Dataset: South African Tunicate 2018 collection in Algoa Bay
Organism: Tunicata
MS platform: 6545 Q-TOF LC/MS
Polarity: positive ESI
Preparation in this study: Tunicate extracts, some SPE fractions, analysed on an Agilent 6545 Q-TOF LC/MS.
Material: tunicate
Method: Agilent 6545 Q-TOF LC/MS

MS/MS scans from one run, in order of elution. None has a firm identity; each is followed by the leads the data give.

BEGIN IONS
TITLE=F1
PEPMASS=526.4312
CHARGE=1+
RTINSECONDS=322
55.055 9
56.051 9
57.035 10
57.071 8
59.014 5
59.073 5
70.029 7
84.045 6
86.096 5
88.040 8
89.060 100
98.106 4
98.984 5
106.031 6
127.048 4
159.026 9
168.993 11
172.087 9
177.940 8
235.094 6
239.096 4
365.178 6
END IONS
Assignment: Ion formula probably C27H60NO8+. Confidence 0.57.
Candidates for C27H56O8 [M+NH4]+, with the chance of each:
  CCCCCCCCCCCCCOCCOCCOCCOCCOCCOCCOCCO: 0.13
  other: 0.87
Peak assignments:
  55.055: C4H7+
  57.071: C4H9+
  59.014: C2H3O2+

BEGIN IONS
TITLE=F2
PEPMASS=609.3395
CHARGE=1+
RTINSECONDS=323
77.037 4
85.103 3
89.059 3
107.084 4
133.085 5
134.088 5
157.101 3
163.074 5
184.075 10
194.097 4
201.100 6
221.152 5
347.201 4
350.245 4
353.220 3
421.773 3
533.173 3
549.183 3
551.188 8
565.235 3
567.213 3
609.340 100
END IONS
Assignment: Small ions: 157.101 C12H13+.

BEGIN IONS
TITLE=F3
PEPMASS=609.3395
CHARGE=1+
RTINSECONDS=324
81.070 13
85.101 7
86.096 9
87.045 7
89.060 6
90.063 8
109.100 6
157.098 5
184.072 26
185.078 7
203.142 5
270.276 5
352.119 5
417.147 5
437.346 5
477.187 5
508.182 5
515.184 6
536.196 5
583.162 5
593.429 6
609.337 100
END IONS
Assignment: Small ions: 109.100 C8H13+, 89.060 C4H9O2+, 87.045 C4H7O2+, 86.096 C5H12N+, 85.101 C6H13+, 81.070 C6H9+. Possible markers: 89.060 (polyethylene glycol unit).

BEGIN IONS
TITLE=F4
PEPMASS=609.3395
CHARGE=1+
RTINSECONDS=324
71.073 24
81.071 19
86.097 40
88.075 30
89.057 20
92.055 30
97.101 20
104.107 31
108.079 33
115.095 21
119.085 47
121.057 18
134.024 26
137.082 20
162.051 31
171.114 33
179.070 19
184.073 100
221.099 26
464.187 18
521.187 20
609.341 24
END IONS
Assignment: Small ions: 119.085 C9H11+, 104.107 C5H14NO+, 97.101 C7H13+, 88.075 C4H10NO+, 86.097 C5H12N+. Possible markers: 104.107 (choline).

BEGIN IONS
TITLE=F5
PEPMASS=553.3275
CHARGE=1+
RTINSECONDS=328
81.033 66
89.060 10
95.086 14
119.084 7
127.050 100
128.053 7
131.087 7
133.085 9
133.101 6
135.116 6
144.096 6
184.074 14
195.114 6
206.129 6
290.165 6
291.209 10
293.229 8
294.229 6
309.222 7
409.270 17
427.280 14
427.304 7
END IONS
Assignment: Small ions: 133.101 C10H13+, 127.050 C5H7N2O2+, 95.086 C7H11+, 89.060 C4H9O2+.

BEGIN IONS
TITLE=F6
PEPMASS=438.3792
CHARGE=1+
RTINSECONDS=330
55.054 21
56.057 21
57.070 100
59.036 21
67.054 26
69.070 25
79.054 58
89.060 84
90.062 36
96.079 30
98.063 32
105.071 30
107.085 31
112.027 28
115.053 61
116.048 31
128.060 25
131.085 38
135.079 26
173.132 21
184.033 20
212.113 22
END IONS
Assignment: Ion formula probably C23H52NO6+. A better scan would help confirm this. Confidence 0.72.
Peak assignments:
  55.054: C4H7+
  57.070: C4H9+
  67.054: C5H7+
  69.070: C5H9+
  79.054: C6H7+
  107.085: C8H11+
  115.053: C9H7+
  131.085: C10H11+
  173.132: C13H17+
  212.113: C7H18NO6+

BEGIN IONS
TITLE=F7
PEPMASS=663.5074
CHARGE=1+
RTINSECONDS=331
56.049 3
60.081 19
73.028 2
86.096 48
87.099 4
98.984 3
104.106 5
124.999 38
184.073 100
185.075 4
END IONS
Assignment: Tentatively the lipid SM 30:1;O3 (C35H71N2O7P, [M+H]+). This ion alone may not settle the call. Confidence 0.69.
Peak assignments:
  60.081: C3H10N+
  86.096: C5H12N+
  104.106: C5H14NO+
  124.999: C2H6O4P+
  184.073: C5H15NO4P+

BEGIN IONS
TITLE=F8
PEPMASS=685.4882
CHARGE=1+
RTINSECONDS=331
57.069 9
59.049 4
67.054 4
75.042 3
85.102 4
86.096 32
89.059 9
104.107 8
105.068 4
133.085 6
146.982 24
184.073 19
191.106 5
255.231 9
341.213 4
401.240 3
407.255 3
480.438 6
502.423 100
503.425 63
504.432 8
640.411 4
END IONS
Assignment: Tentatively the lipid SM 30:1;O3 (C35H71N2O7P, [M+Na]+). Confidence 0.57.
Peak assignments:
  57.069: C4H9+
  85.102: C6H13+
  86.096: C5H12N+
  104.107: C5H14NO+
  146.982: C2H5NaO4P+
  191.106: C12H15O2+
  255.231: C16H31O2+

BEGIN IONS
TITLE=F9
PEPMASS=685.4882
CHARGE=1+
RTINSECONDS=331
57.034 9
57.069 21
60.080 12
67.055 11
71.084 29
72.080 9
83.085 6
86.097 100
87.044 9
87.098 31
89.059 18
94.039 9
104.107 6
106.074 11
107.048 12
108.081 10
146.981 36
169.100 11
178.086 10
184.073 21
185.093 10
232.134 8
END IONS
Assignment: Tentatively the lipid SM 30:1;O3 (C35H71N2O7P, [M+Na]+). A better scan would help confirm this. Confidence 0.69.
Peak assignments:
  57.034: C3H5O+
  57.069: C4H9+
  60.080: C3H10N+
  67.055: C5H7+
  71.084: C5H11+
  83.085: C6H11+
  86.097: C5H12N+
  87.044: C4H7O2+
  104.107: C5H14NO+
  107.048: C5H8NaO+
  108.081: C7H10N+
  169.100: C13H13+
  178.086: C10H12NO2+
  232.134: C14H18NO2+

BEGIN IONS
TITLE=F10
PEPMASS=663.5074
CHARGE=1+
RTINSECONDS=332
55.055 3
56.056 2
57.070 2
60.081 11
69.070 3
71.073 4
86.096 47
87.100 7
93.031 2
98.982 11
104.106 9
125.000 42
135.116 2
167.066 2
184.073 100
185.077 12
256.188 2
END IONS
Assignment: Tentatively the lipid SM 30:1;O3 (C35H71N2O7P, [M+H]+). This ion alone may not settle the call. Confidence 0.68.
Peak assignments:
  60.081: C3H10N+
  86.096: C5H12N+
  104.106: C5H14NO+
  125.000: C2H6O4P+
  184.073: C5H15NO4P+

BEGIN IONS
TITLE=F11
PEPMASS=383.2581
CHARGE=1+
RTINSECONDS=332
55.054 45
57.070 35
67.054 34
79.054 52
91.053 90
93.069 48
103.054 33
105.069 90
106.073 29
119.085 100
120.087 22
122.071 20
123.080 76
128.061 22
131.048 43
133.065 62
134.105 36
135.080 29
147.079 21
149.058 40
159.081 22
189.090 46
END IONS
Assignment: Ion formula probably C25H35O3+. Confidence 0.77.
Candidates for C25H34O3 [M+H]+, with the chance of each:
  C=CCCCC(=O)OC1CCC2C3CCC4=CC(=O)C=CC4(C)C3CCC12C: 0.13
  Anhydroophiobolin A, CC(C)=CC1CC(C)C2(CCC3(C)CC4C(C)=CC(=O)C4C(C=O)=CCC32)O1: 0.12
  C=C1CC2C(CCC3(C)C(OC(=O)CCCC)CCC23)C2(C)C=CC(=O)C=C12: 0.07
  C=C1C2C(CO)CC(C(=O)CCc3ccccc3)(C2OC)C1(C)C1CCCC1: 0.06
  C=C1C2CCC(C(=O)CCc3ccccc3)(C2(O)OC)C1(C)C1CCCCC1: 0.04
  other: 0.58
Peak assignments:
  55.054: C4H7+
  57.070: C4H9+
  67.054: C5H7+
  79.054: C6H7+
  93.069: C7H9+
  103.054: C8H7+
  105.069: C8H9+
  119.085: C9H11+
  123.080: C8H11O+
  133.065: C9H9O+
  135.080: C9H11O+
  159.081: C11H11O+
  189.090: C12H13O2+

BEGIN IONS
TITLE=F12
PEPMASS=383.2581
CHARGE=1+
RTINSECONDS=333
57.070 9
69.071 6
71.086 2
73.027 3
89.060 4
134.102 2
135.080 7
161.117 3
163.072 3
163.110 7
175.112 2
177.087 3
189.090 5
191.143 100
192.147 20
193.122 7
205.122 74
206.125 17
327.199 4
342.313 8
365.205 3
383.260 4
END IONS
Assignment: Ion C25H35O3+, likely [M+H]+ of C25H34O3; structure open. Confidence 0.83.
Peak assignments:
  57.070: C4H9+
  69.071: C5H9+
  135.080: C9H11O+
  189.090: C12H13O2+
  191.143: C13H19O+
  193.122: C12H17O2+
  205.122: C13H17O2+
  383.260: C25H35O3+ precursor

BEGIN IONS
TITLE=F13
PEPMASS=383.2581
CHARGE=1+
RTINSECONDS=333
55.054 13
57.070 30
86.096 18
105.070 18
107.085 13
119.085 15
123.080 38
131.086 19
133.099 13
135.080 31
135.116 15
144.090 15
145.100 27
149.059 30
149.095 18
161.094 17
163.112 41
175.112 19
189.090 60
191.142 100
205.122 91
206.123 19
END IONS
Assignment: Small ions: 131.086 C10H11+, 107.085 C8H11+, 105.070 C8H9+, 86.096 C5H12N+, 57.070 C4H9+, 55.054 C4H7+. Possible markers: 86.096 (leucine or isoleucine immonium).

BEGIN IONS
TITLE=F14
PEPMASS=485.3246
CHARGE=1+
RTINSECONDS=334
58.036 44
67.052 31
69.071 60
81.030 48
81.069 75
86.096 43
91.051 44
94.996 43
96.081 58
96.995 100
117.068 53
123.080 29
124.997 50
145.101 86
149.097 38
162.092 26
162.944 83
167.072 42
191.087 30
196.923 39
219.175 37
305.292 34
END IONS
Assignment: Small ions: 149.097 C10H13O+, 145.101 C11H13+, 96.081 C6H10N+, 86.096 C5H12N+. Possible markers: 86.096 (leucine or isoleucine immonium).

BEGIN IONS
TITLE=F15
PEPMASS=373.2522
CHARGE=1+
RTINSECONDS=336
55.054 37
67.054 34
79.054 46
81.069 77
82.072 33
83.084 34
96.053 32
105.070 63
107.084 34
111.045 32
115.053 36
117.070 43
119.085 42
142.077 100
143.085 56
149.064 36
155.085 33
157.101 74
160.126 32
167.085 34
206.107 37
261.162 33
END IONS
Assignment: Small ions: 157.101 C12H13+, 155.085 C12H11+, 143.085 C11H11+, 119.085 C9H11+, 117.070 C9H9+, 105.070 C8H9+, 81.069 C6H9+, 79.054 C6H7+, 67.054 C5H7+, 55.054 C4H7+.

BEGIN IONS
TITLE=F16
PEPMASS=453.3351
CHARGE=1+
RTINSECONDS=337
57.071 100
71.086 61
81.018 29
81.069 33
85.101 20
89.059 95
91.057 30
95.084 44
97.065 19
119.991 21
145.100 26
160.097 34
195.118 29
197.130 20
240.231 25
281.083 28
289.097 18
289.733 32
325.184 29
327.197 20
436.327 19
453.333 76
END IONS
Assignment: Ion C28H46NaO3+, likely [M+Na]+ of C28H46O3; structure open. This ion alone may not settle the call. Confidence 0.71.
Peak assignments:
  57.071: C4H9+
  71.086: C5H11+
  81.069: C6H9+
  85.101: C6H13+
  97.065: C6H9O+
  145.100: C11H13+
  195.118: C15H15+
  453.333: C28H46NaO3+ precursor

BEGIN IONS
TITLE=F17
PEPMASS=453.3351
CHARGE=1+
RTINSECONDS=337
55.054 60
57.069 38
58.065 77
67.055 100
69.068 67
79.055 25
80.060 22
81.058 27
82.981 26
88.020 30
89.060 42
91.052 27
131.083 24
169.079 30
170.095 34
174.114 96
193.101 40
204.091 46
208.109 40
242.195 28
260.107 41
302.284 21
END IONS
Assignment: Small ions: 170.095 C12H12N+, 89.060 C4H9O2+, 79.055 C6H7+, 67.055 C5H7+, 58.065 C3H8N+, 55.054 C4H7+. Possible markers: 89.060 (polyethylene glycol unit).

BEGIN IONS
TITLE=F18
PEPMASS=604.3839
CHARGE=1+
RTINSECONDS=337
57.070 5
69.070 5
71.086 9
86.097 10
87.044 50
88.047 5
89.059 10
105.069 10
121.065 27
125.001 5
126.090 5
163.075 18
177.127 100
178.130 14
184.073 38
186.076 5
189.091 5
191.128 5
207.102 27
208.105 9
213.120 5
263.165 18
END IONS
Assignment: Small ions: 121.065 C8H9O+, 89.059 C4H9O2+, 87.044 C4H7O2+, 86.097 C5H12N+, 71.086 C5H11+, 69.070 C5H9+, 57.070 C4H9+.

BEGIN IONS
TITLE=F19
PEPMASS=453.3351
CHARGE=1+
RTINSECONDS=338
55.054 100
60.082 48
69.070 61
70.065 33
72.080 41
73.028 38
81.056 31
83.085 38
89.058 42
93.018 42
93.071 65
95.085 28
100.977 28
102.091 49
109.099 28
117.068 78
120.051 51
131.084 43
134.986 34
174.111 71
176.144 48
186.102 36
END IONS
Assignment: Small ions: 95.085 C7H11+, 93.071 C7H9+, 83.085 C6H11+, 73.028 C3H5O2+, 72.080 C4H10N+, 70.065 C4H8N+, 69.070 C5H9+, 60.082 C3H10N+, 55.054 C4H7+. Possible markers: 70.065 (proline immonium).

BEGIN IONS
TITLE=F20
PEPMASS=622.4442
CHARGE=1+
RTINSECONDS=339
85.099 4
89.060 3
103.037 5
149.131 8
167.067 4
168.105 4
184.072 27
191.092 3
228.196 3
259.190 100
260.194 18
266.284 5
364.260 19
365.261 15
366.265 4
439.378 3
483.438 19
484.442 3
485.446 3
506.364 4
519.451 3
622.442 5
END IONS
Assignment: Tentatively the lipid PE O-27:1;O (C32H64NO8P, [M+H]+). Confidence 0.81.
Peak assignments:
  184.072: C5H15NO4P+
  259.190: C14H27O4+
  266.284: C18H36N+
  364.260: C18H39NO4P+
  483.438: C30H59O4+
  622.442: C32H65NO8P+ precursor

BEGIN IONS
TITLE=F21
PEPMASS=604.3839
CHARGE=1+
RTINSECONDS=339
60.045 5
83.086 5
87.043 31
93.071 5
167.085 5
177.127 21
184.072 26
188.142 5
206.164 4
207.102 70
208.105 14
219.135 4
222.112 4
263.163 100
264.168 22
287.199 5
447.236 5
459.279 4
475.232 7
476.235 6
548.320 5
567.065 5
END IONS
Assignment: Likely Cc1cc(CCC(=O)OCCOCCOCCOC(=O)CCc2cc(C)c(O)c(C(C)(C)C)c2)cc(C(C)(C)C)c1O (C34H50O8, [M+NH4]+). Class: Benzene and substituted derivatives. Confidence 0.70.
Candidates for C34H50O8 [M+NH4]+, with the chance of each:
  Cc1cc(CCC(=O)OCCOCCOCCOC(=O)CCc2cc(C)c(O)c(C(C)(C)C)c2)cc(C(C)(C)C)c1O: 0.70
  Cc1cc(O)c(C(C)(C)C)cc1CCC(=O)OCCOCCOCCOC(=O)CCc1cc(C(C)(C)C)c(O)cc1C: 0.05
  other: 0.25
Peak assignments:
  83.086: C6H11+
  87.043: C4H7O2+
  167.085: C13H11+
  177.127: C12H17O+ from *Cc1cc(C)c(O)c(C(C)(C)C)c1
  184.072: C9H12O4+•
  188.142: C13H18N+
  207.102: C12H15O3+
  222.112: C12H16NO3+
  263.163: C16H23O3+ from *CCOC(=O)CCc1cc(C)c(O)c(C(C)(C)C)c1
  447.236: C25H35O7+
  475.232: C26H35O8+
  548.320: C30H46NO8+ (loss of C4H8)

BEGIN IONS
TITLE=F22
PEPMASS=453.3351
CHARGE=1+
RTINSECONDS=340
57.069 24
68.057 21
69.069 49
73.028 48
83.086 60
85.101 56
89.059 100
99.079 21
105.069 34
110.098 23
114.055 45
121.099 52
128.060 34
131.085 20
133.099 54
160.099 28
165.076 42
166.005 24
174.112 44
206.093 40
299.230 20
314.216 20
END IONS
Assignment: Small ions: 131.085 C10H11+, 114.055 C5H8NO2+, 89.059 C4H9O2+, 85.101 C6H13+, 83.086 C6H11+, 73.028 C3H5O2+, 69.069 C5H9+. Possible markers: 89.059 (polyethylene glycol unit).
